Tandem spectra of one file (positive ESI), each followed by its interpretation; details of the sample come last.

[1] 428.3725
309.278   999 (C20H37O2+) / 310.282   167 / 324.326   47 (C21H42NO+) / 428.373   278 (precursor)
Call: Tentatively CCCCCCCCC=CCCCCCCCC(=O)OCC[N+](C)(CCO)CCO or a related isomer (C25H50NO4, [M]+). RT 694 s.
Possible structures for C25H50NO4 [M]+ (probability): CCCCCCCCC=CCCCCCCCC(=O)OCC[N+](C)(CCO)CCO, p=59%; other, p=41%

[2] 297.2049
95.083   421 (C7H11+) / 97.026   389 (C5H5O2+) / 97.061   317 / 119.084   570 (C9H11+) / 153.125   394 (C10H17O+) / 163.111   378 (C11H15O+) / 177.091   461 / 181.085   424 (C10H13O3+) / 191.084   333 / 192.093   860 / 195.102   698 (C11H15O3+) / 195.138   895 (C12H19O2+) / 205.120   373 / 209.113   362 (C12H17O3+) / 220.088   967 / 223.132   394 (C13H19O3+) / 261.186   711 / 279.197   999
Call: Ion formula probably C17H29O4+. RT 713 s.
Possible structures for C17H28O4 [M+H]+ (probability): CCC1OC2OC3(C)CCC4C(C)CCC(C1C)C24OO3, p=22%; CCCCC12CCC3C(C)CCC4CCOC(O1)C43OO2, p=15%; CC(C)CC12CCC3C(C)CCC4CCOC(O1)C43OO2, p=6%; other, p=57%

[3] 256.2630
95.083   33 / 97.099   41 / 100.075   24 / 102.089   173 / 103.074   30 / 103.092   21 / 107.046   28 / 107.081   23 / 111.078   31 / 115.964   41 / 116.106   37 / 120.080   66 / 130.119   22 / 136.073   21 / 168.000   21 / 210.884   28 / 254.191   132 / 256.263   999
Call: Ion formula probably C16H34NO+. RT 728 s.

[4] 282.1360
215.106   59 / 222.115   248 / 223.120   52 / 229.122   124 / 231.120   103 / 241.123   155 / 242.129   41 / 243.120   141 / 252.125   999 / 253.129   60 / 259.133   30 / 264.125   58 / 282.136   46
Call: Precursor loses CH2O to 252.125, C2H4O2 to 222.115. Tentative formulas, best first: C14H21ClN3O+ (74% of fragment height). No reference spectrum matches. RT 734 s.

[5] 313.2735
95.084   349 (C7H11+) / 96.087   126 / 97.099   999 (C7H13+) / 98.102   89 / 109.100   196 (C8H13+) / 111.046   130 / 111.115   451 (C8H15+) / 113.131   112 (C8H17+) / 121.062   85 (C8H9O+) / 159.077   85 / 209.153   174 / 275.197   148 / 285.279   144 (C18H37O2+) / 293.211   226 / 294.214   104 / 295.204   75 / 311.253   102 / 313.273   967 (precursor)
Call: Ion formula probably C19H37O3+. RT 743 s.

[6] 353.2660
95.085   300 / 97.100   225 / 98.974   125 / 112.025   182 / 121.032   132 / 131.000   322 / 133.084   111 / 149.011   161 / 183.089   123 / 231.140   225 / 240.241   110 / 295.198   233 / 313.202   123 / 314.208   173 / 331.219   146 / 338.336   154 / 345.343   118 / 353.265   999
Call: Ion formula probably C19H38NaO4+. This ion alone may not settle the call. Much of the strong signal is not assigned to this ion. RT 745 s.

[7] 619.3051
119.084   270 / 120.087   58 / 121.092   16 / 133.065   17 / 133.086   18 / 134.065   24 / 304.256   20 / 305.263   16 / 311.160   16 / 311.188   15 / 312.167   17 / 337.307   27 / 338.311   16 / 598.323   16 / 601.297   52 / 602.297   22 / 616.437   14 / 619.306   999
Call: Precursor loses H2O to 601.297. Tentative formulas, best first: C35H41F2N4O4+ (85% of fragment height). Top candidate: [M+H]+ of C35H40F2N4O4. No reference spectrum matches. RT 747 s.

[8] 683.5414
109.101   30 / 111.042   48 / 119.084   348 (C9H11+) / 133.085   57 / 135.079   71 (C9H11O+) / 267.267   62 (C18H35O+) / 304.259   33 / 313.274   47 (C19H37O3+) / 353.266   999 / 354.269   285 / 355.269   34 / 403.200   43 / 553.256   300 / 554.258   48 / 641.435   37 / 644.439   30
Call: Ion formula C38H76NaO8+; adduct and structure open. This scan alone may not settle the call. RT 747 s.

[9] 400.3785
311.293   999 (C20H39O2+) / 312.298   194 / 400.379   289 (precursor)
Call: Tentatively 2-hydroxyethyl-dimethyl-(2-octadecanoyloxyethyl)azanium, CCCCCCCCCCCCCCCCCC(=O)OCC[N+](C)(C)CCO or a related isomer (C24H50NO3, [M]+). RT 765 s.
Possible structures for C24H50NO3 [M]+ (probability): 2-hydroxyethyl-dimethyl-(2-octadecanoyloxyethyl)azanium, CCCCCCCCCCCCCCCCCC(=O)OCC[N+](C)(C)CCO, p=59%; other, p=41%

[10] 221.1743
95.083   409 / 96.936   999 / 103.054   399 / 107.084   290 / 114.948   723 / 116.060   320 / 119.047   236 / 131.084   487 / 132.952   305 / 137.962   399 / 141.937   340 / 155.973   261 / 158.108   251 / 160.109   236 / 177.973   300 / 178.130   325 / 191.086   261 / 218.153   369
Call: No confident formula. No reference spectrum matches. RT 773 s.

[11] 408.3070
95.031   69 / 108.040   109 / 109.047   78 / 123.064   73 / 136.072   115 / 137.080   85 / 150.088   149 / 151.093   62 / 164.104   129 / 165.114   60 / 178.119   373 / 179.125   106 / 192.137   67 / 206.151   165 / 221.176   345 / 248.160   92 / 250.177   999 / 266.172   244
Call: Tentative formulas, best first: C24H42NO4+ (90% of fragment height). Top candidate: [M+H]+ of C24H41NO4. If C24H42NO4+: fragment formulas: 266.172 C15H24NO3+, 250.177 C15H24NO2+, 248.160 C15H22NO2+, 206.151 C13H20NO+, 192.137 C12H18NO+, 179.125 C8H19O4+, 164.104 C10H14NO+, 137.080 C5H13O4+, 123.064 C4H11O4+, 109.047 C3H9O4+. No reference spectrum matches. RT 775 s.

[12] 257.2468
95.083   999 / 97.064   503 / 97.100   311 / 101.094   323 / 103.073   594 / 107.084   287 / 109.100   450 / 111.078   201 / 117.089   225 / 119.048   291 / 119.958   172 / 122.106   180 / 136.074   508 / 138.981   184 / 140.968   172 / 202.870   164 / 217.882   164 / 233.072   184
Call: Ion formula probably C16H33O2+. RT 792 s.

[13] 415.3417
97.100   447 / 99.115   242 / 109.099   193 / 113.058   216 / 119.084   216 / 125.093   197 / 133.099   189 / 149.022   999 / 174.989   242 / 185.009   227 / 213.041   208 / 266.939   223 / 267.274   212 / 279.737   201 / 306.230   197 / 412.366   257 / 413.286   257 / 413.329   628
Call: Ion formula probably C24H47O5+. This scan alone may not settle the call. RT 793 s.

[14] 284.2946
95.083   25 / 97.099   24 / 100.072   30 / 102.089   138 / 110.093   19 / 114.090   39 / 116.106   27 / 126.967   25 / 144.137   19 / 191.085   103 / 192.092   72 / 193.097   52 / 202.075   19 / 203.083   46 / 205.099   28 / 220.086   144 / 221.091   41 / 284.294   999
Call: C18H38NO+; most likely C18H37NO as [M+H]+. No structure assigned. RT 797 s.

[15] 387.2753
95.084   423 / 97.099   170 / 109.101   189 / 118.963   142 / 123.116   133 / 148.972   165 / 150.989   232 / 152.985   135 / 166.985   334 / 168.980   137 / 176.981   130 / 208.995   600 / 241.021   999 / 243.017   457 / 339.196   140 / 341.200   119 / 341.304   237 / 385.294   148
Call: By mass alone: 109.101 C8H13+, 97.099 C7H13+. No confident formula. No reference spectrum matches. RT 808 s.

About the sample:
Species: Xenorhabdus
Mass spectrometer: impact
Preparation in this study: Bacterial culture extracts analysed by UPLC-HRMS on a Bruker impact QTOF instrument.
Study: Xenorhabdus Photorhabdus GoetheUni
Repository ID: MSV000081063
